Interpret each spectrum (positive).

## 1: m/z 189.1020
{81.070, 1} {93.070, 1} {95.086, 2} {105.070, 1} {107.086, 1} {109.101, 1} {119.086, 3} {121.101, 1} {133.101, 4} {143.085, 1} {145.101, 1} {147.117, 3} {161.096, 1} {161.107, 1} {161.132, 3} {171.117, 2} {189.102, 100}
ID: Tentative composition C11H13N2O+. (p = 0.79). tR 19.1 min.
Possible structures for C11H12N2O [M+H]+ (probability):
Antipyrine, Cc1cc(=O)n(-c2ccccc2)n1C: 0.20
not listed: 0.80
Assigned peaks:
m/z 189.102 C11H13N2O+ precursor
m/z 161.107 C10H13N2+ (loss of CO)
m/z 133.101 C10H13+ (loss of CN2O)
m/z 121.101 C9H13+ (loss of C2N2O)
m/z 119.086 C9H11+ (loss of C2H2N2O)
m/z 107.086 C8H11+ (loss of C3H2N2O)
m/z 105.070 C8H9+ (loss of C3H4N2O)
m/z 95.086 C7H11+ (loss of C4H2N2O)
m/z 93.070 C7H9+ (loss of C4H4N2O)
m/z 81.070 C6H9+

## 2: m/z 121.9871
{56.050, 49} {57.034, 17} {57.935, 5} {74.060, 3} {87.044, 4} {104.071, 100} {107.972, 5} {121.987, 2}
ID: Likely inorganic or metal-containing ion. This scan alone may not settle the call. (p = 0.74). tR 19.1 min.

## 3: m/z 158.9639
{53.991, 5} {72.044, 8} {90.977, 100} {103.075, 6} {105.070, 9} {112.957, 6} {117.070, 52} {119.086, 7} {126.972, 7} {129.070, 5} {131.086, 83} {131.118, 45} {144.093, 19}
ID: Likely inorganic or metal-containing ion. This scan alone may not settle the call. (p = 0.78). tR 19.2 min.

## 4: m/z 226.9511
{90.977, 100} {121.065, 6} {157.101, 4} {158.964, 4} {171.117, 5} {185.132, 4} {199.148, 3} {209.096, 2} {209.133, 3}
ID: Likely salt cluster ion: C3HO4F3Na3+. (p = 0.97). tR 19.2 min.

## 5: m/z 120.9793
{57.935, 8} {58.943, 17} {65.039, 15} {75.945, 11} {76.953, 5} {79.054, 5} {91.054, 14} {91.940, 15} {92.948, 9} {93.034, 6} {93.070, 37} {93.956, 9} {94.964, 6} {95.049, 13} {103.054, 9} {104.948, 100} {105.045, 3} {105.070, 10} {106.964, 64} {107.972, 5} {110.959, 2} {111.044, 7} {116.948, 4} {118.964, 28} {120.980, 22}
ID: Likely inorganic or metal-containing ion. (p = 0.80). tR 19.2 min.

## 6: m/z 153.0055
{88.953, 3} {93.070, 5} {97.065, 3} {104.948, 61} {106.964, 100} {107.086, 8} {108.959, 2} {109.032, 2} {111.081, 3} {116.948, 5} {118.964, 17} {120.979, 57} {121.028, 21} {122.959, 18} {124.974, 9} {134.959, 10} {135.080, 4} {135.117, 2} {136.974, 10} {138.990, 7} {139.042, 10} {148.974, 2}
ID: Likely inorganic or metal-containing ion. (p = 0.80). tR 19.2 min.

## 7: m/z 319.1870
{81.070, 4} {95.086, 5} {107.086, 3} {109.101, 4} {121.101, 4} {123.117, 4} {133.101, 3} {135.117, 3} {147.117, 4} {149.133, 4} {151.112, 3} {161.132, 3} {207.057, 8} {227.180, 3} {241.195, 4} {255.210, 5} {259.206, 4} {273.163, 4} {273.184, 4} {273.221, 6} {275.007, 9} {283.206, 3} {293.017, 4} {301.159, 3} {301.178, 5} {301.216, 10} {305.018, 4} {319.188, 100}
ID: Mass differences fit H2O to 301.178. Low-mass fragments fit 161.132 C12H17+, 149.133 C11H17+, 147.117 C11H15+, 135.117 C10H15+, 133.101 C10H13+, 123.117 C9H15+, 121.101 C9H13+, 109.101 C8H13+, 107.086 C8H11+, 95.086 C7H11+, 81.070 C6H9+. tR 19.2 min.

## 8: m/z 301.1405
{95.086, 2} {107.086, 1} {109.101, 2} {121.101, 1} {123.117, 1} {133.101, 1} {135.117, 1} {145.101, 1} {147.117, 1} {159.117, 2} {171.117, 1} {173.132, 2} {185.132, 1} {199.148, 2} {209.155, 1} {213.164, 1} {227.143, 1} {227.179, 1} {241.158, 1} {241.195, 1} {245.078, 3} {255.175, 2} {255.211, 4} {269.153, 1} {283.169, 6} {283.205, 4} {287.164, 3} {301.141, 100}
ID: Tentative composition C16H22NaO4+. This scan alone may not settle the call. (p = 0.76). tR 19.2 min.
Possible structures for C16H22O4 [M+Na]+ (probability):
Dibutyl phthalate, CCCCOC(=O)c1ccccc1C(=O)OCCCC: 0.28
Di-tert-butyl phthalate, CC(C)(C)OC(=O)c1ccccc1C(=O)OC(C)(C)C: 0.06
Diisobutyl phthalate, CC(C)COC(=O)c1ccccc1C(=O)OCC(C)C: 0.06
not listed: 0.60
Assigned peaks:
m/z 301.141 C16H22NaO4+ precursor
m/z 245.078 C12H14NaO4+ (loss of C4H8)
m/z 227.143 C16H19O+ (loss of H3NaO3)
m/z 209.155 C13H21O2+ (loss of C3HNaO2)
m/z 199.148 C15H19+
m/z 185.132 C14H17+
m/z 173.132 C13H17+
m/z 171.117 C13H15+
m/z 159.117 C12H15+
m/z 147.117 C11H15+
m/z 145.101 C11H13+
m/z 135.117 C10H15+
m/z 133.101 C10H13+
m/z 123.117 C9H15+
m/z 121.101 C9H13+
m/z 109.101 C8H13+
m/z 107.086 C8H11+
m/z 95.086 C7H11+

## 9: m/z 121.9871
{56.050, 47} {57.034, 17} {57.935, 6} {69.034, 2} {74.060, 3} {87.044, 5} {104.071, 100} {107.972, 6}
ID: Likely inorganic or metal-containing ion. This scan alone may not settle the call. (p = 0.59). tR 19.3 min.

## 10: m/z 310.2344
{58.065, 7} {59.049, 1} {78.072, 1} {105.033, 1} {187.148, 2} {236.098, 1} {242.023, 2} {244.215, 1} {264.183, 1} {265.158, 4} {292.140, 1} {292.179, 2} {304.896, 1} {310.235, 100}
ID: Composition C16H33NNaO3+; not identified further. Another ion of the same compound would help confirm this. tR 19.3 min.

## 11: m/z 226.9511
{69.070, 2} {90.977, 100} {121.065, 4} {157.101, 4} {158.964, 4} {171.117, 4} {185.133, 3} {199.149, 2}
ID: Likely salt cluster ion: C3HO4F3Na3+. (p = 0.97). tR 19.3 min.

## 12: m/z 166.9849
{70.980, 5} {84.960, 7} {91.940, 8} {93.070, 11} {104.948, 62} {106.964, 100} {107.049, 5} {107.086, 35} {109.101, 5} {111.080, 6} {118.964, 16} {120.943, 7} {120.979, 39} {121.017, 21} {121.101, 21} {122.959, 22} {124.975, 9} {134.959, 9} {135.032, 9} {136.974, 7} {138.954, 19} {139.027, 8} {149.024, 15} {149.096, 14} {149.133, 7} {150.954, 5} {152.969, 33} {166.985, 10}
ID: Likely inorganic or metal-containing ion. (p = 0.80). tR 19.3 min.

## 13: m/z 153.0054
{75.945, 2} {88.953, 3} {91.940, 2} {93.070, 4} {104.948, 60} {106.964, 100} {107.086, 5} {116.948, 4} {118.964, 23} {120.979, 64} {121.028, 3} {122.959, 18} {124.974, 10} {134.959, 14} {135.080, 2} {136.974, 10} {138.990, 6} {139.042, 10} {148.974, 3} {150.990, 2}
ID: Likely inorganic or metal-containing ion. (p = 0.80). tR 19.4 min.

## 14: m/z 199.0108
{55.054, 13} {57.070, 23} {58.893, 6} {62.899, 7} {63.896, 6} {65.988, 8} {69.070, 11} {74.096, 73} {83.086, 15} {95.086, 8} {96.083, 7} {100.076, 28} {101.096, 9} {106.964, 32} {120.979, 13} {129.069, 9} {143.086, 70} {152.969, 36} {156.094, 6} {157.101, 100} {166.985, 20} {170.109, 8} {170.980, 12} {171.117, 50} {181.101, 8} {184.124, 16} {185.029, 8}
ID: Likely nickel adduct ion: NiC4H13O5+. (p = 0.73). tR 19.4 min.

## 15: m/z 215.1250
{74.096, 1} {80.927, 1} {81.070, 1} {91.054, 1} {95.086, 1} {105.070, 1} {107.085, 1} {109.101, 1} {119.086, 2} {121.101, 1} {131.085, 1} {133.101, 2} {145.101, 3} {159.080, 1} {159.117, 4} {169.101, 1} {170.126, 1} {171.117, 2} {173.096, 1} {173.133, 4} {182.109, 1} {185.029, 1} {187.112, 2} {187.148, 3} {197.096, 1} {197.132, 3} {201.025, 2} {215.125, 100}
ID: Low-mass fragments fit 74.096 C4H12N+. tR 19.4 min.

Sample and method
Mass spectrometer: Q Exactive HF
Study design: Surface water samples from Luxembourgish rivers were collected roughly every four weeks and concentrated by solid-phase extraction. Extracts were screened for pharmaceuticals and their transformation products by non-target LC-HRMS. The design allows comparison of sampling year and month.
Method: LC-HRMS Q Exactive HF, positive mode
Material: river surface water
Setting: river, Luxembourg monitoring
Extract: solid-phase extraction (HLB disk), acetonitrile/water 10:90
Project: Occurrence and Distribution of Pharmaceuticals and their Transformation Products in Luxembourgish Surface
